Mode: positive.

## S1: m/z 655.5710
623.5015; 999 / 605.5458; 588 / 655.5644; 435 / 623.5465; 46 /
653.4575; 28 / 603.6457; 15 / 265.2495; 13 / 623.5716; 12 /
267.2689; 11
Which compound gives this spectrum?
Reads as inorganic or metal-containing ion. Retention time: 6.3 min.

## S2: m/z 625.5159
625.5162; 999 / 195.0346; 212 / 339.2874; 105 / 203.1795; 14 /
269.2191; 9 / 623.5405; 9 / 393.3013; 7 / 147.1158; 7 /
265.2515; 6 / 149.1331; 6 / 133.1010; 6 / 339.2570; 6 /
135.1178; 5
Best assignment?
Ion formula probably C41H69O4+. A better scan would help confirm this. Retention time: 6.5 min.

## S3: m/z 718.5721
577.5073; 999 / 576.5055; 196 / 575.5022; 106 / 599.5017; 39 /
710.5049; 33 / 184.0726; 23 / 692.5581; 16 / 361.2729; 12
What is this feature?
Ion formula probably C40H81NO7P+. A better scan would help confirm this. Retention time: 6.4 min.

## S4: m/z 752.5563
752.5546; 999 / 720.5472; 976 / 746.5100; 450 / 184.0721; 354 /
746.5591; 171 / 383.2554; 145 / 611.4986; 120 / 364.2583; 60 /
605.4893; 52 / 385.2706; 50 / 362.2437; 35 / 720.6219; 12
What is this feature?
Fragment formulas: 611.4986 C33H72O7P+, 385.2706 C18H42O6P+, 383.2554 C18H40O6P+, 184.0721 C5H15NO4P+. Ion formula probably C43H79NO7P+. Retention time: 6.2 min.

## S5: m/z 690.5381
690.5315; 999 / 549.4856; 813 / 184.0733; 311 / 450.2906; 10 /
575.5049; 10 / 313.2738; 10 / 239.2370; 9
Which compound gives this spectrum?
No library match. Ranked ion formulas (unconfirmed): C38H77NO7P+ (score 0.66, explains 95%). If right, neutral C38H76NO7P, [M+H]+. Under C38H77NO7P+: main product ions: 549.4856 C35H65O4+, 184.0733 C5H15NO4P+. Retention time: 6.3 min.

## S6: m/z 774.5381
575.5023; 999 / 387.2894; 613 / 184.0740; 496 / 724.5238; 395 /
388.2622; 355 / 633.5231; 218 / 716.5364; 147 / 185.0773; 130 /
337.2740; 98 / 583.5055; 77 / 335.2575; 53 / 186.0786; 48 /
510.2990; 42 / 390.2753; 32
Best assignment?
Fragment formulas: 724.5238 C41H75NO7P+, 575.5023 C37H67O4+, 387.2894 C25H39O3+, 184.0740 C5H15NO4P+. Ion formula probably C45H77NO7P+. Likely class: Glycerophospholipids. Retention time: 6.4 min.

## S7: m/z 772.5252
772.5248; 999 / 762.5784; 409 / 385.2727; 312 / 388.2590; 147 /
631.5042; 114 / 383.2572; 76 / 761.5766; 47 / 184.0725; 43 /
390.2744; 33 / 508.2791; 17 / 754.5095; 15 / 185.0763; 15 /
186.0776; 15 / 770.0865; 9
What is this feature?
Main product ions: 390.2744 C20H41NO4P+, 388.2590 C20H39NO4P+, 184.0725 C5H15NO4P+. The ion is C45H75NO7P+. Likely class: Glycerophospholipids. Retention time: 6.3 min.

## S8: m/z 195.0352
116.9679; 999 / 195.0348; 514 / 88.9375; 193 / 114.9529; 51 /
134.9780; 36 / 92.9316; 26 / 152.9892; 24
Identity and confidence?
Reads as inorganic or metal-containing ion. Retention time: 6.5 min.

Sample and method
Sample origin: Rattus norvegicus
Preparation in this study: Lipid extraction from supraspinatus muscle.
Time: 60 days after surgery
Material: supraspinatus muscle
Health: rotator cuff tear
Setting: right shoulder
Study: Metabolomics Workbench ST000666 - GNPS - Rat Rotator Cuff Lipidomics
Tags: Metabolomics Workbench, ST000666, MS analysis
